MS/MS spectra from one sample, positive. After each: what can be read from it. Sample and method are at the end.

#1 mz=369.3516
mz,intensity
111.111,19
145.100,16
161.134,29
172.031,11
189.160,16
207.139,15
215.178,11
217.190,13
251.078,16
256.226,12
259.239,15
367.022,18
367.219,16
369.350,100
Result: Tentative composition C27H45+. It comes off at 8.8 min.

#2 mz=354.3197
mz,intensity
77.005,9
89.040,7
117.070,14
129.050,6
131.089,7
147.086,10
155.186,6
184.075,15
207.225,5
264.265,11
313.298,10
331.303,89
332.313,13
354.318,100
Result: By mass alone: 117.070 C9H9+, 89.040 C7H5+. It comes off at 8.8 min.

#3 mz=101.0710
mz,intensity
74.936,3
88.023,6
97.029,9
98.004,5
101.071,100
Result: Tentative composition C4H9N2O+. It comes off at 8.8 min.

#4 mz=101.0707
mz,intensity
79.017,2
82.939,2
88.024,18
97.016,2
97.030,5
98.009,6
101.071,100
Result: C4H9N2O+; most likely C4H8N2O as [M+H]+. No structure assigned. It comes off at 8.8 min.

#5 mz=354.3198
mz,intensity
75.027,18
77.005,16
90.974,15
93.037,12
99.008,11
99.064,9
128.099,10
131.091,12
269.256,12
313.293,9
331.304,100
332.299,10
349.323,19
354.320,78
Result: By mass alone: 99.008 C4H3O3+. It comes off at 8.8 min.

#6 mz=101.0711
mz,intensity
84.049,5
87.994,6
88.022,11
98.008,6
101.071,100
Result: Tentative composition C4H9N2O+. A better scan would help confirm this. It comes off at 8.8 min.

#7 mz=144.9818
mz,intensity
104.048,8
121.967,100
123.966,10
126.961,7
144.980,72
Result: Reads as inorganic or metal-containing ion. Confidence 0.80. It comes off at 9.2 min.

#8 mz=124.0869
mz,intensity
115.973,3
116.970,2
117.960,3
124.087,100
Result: Tentative composition C6H10N3+. It comes off at 9.2 min.

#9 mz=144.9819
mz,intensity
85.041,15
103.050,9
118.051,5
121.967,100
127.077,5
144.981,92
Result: Tentative composition C2H7ClO3P+. A better scan would help confirm this. Much of the strong signal is not assigned to this ion. It comes off at 9.2 min.

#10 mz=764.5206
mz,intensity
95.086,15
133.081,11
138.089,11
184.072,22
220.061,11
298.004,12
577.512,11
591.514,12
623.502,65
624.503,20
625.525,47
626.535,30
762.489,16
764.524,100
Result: Tentative composition C43H75NO8P+. It comes off at 9.3 min.

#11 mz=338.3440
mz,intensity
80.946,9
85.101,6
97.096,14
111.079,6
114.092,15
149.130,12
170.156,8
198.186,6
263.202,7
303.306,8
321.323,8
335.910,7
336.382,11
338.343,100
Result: Tentative composition C22H44NO+. A better scan would help confirm this. It comes off at 9.4 min.

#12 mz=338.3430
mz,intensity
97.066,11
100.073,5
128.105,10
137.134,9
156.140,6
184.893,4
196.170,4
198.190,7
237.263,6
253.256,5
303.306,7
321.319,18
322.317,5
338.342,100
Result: Composition C22H44NO+; not identified further. A better scan would help confirm this. It comes off at 9.4 min.

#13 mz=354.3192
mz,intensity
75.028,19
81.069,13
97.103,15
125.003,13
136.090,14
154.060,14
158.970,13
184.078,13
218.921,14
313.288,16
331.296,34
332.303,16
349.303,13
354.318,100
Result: Unknown. It comes off at 9.4 min.

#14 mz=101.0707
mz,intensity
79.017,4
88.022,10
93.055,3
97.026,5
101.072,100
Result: C4H9N2O+; most likely C4H8N2O as [M+H]+. No structure assigned. It comes off at 9.4 min.

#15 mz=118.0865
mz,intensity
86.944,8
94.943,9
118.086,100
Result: Tentative composition C5H12NO2+. A better scan would help confirm this. It comes off at 9.7 min.

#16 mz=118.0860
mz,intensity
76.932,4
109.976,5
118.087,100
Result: Tentative composition C5H12NO2+. A better scan would help confirm this. It comes off at 10.7 min.

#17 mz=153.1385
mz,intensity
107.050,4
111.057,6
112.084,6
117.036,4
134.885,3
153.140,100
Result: Tentative composition C9H17N2+. It comes off at 10.8 min.

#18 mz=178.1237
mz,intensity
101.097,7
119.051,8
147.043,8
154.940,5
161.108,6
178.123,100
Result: Composition C11H16NO+; not identified further. A better scan would help confirm this. It comes off at 10.8 min.

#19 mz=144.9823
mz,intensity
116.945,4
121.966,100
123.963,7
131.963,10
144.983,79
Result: Reads as inorganic or metal-containing ion. Confidence 0.80. It comes off at 10.8 min.

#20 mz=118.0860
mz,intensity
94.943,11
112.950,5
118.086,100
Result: Tentative composition C5H12NO2+. A better scan would help confirm this. It comes off at 11.2 min.

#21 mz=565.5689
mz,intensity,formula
209.792,5,
281.296,9,C18H37N2+
282.279,100,C18H36NO+
283.285,10,
284.289,6,
299.303,15,C18H39N2O+
309.328,11,C20H41N2+
310.309,61,C20H40NO+
311.316,11,
327.336,19,C20H43N2O+
384.940,3,
400.811,3,
563.410,5,
565.569,40,C36H73N2O2+ precursor
Result: Tentatively N-[2-(hexadecanoylamino)ethyl]octadecanamide, CCCCCCCCCCCCCCCCCC(=O)NCCNC(=O)CCCCCCCCCCCCCCC or a related isomer (C36H72N2O2, [M+H]+). Confidence 0.52. It comes off at 11.7 min.
Chance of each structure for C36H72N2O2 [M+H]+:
0.41 N-[2-(hexadecanoylamino)ethyl]octadecanamide, CCCCCCCCCCCCCCCCCC(=O)NCCNC(=O)CCCCCCCCCCCCCCC
0.59 none of these

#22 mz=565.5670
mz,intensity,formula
242.851,5,
281.295,7,C18H37N2+
282.279,100,C18H36NO+
283.283,22,
299.310,26,
300.310,4,
309.233,4,
309.325,14,C20H41N2+
310.311,91,C20H40NO+
311.315,26,
327.162,4,
327.335,24,C20H43N2O+
563.406,5,
565.568,86,C36H73N2O2+ precursor
Result: Tentatively N-[2-(hexadecanoylamino)ethyl]octadecanamide, CCCCCCCCCCCCCCCCCC(=O)NCCNC(=O)CCCCCCCCCCCCCCC or a related isomer (C36H72N2O2, [M+H]+). Confidence 0.52. It comes off at 11.7 min.
Chance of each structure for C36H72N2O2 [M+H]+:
0.42 N-[2-(hexadecanoylamino)ethyl]octadecanamide, CCCCCCCCCCCCCCCCCC(=O)NCCNC(=O)CCCCCCCCCCCCCCC
0.58 none of these

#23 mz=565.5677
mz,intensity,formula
281.293,20,C18H37N2+
282.279,100,C18H36NO+
283.280,23,
284.288,8,
299.303,21,C18H39N2O+
300.320,10,
309.328,6,C20H41N2+
310.310,76,C20H40NO+
311.313,23,
312.332,6,
327.339,24,C20H43N2O+
528.002,4,
546.541,4,
565.566,87,C36H73N2O2+ precursor
Result: Tentatively N-[2-(hexadecanoylamino)ethyl]octadecanamide, CCCCCCCCCCCCCCCCCC(=O)NCCNC(=O)CCCCCCCCCCCCCCC or a related isomer (C36H72N2O2, [M+H]+). Confidence 0.52. It comes off at 11.7 min.
Chance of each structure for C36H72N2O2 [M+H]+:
0.41 N-[2-(hexadecanoylamino)ethyl]octadecanamide, CCCCCCCCCCCCCCCCCC(=O)NCCNC(=O)CCCCCCCCCCCCCCC
0.59 none of these

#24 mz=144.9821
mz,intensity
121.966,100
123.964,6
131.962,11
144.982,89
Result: Reads as inorganic or metal-containing ion. Confidence 0.80. It comes off at 13.0 min.

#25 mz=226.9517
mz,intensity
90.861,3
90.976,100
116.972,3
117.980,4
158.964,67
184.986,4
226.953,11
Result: Reads as inorganic or metal-containing ion. Confidence 0.80. It comes off at 14.7 min.

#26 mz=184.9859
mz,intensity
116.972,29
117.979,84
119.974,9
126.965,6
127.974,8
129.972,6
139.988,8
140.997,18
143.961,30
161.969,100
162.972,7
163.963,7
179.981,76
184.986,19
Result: Reads as inorganic or metal-containing ion. Confidence 0.80. It comes off at 14.7 min.

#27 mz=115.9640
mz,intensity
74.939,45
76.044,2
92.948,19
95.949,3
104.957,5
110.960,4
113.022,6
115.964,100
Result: Probably not a sample metabolite as such: nickel adduct ion, NiC2H4NO+. Confidence 0.61. It comes off at 14.7 min.

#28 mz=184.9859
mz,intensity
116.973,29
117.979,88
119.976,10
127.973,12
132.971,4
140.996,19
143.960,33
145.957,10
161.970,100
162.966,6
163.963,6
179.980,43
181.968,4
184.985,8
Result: Reads as inorganic or metal-containing ion. Confidence 0.80. It comes off at 14.7 min.

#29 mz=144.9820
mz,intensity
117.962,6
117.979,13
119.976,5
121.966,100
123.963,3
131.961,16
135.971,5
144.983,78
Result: Reads as inorganic or metal-containing ion. Confidence 0.80. It comes off at 14.7 min.

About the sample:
Instrument: maXis
Study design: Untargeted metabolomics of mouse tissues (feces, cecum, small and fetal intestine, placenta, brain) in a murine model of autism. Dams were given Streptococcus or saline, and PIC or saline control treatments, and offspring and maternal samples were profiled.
Run type: blank
Project: CalTech murine model autism study
MassIVE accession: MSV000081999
